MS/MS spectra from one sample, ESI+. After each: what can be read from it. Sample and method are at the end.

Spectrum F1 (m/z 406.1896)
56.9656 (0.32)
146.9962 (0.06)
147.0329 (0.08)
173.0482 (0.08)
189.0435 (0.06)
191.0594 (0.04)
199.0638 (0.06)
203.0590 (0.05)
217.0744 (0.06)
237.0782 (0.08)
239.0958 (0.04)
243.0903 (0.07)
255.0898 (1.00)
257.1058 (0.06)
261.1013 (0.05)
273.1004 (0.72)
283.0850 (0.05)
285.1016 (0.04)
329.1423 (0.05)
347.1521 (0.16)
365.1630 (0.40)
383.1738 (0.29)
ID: Reads as metal adduct ion. Confidence 0.67. Collision energy 27.5.

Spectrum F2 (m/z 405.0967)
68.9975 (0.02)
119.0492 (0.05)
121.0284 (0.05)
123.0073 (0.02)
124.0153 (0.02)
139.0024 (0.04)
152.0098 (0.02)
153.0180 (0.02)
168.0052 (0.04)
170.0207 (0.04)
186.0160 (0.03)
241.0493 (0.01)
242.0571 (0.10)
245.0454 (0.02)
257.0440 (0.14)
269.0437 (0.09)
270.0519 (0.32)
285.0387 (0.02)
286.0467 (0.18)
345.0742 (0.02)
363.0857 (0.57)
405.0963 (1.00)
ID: [M+H]+ of C23H16O7; best candidate, uncertain: CC(=O)c1ccc(Oc2c(O)cc3oc(-c4ccc(O)cc4)cc(=O)c3c2O)cc1. Class: Flavonoids. Confidence 0.63. Collision energy 27.5.
Annotated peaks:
- 405.0963 C23H17O7+ (precursor)
- 363.0857 C21H15O6+ loss of C2H2O
- 286.0467 C15H10O6+•
- 285.0387 C15H9O6+
- 270.0519 C15H10O5+•
- 269.0437 C15H9O5+
- 257.0440 C14H9O5+
- 242.0571 C14H10O4+•
- 121.0284 C7H5O2+
- 119.0492 C8H7O+
Candidates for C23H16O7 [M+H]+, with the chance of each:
- 0.63 CC(=O)c1ccc(Oc2c(O)cc3oc(-c4ccc(O)cc4)cc(=O)c3c2O)cc1
- 0.09 CC(=O)c1ccc(Oc2c(O)cc(O)c3c(=O)cc(-c4ccc(O)cc4)oc23)cc1
- 0.28 not listed

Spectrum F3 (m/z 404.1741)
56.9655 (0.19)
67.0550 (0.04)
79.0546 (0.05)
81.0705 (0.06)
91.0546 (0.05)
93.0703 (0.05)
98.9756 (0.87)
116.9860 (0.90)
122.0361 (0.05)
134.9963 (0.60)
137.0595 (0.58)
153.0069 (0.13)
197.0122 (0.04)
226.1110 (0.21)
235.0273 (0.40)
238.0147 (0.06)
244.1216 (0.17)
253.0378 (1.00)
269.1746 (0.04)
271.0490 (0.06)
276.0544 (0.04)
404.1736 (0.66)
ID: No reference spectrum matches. Formula: undetermined. By mass alone: 93.0703 C7H9+, 81.0705 C6H9+, 79.0546 C6H7+. Collision energy 27.5.

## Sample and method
Species named by the depositors: Cycas revoluta
Instrument: Q Exactive
Dataset: Reference metabolome of Cycas revoluta, several tissues, redundant spectra removed
